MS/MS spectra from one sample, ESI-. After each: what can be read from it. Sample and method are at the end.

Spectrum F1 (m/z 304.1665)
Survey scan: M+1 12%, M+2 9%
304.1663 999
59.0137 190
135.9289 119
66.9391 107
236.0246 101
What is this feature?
Tentative composition C16H22N3O3-. Another ion of the same compound would help confirm this. Elutes at 3.0 min. CE 30.

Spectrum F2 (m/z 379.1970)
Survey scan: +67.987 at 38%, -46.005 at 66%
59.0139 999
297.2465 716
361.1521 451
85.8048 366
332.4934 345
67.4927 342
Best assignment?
Tentative composition C17H31O9-. A better scan would help confirm this. Much of the strong signal is not assigned to this ion. Elutes at 3.0 min. CE 30.

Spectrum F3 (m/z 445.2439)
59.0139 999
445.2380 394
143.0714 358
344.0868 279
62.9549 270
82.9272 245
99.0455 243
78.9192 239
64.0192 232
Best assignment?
Tentative composition C22H37O9-. A better scan would help confirm this. The spectrum may be mixed. Elutes at 3.0 min. CE 30.

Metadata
Organism or sample type: Caenorhabditis elegans
MS platform: Thermo Orbitrap ID-X Tribrid
Material: whole worms (day 1 adults)
Time: day 1 adult
Medium: NGM plates with OP50, 51 mM NaCl
Genotype: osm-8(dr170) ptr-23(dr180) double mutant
Method: negative mode lipidomics, C18
Run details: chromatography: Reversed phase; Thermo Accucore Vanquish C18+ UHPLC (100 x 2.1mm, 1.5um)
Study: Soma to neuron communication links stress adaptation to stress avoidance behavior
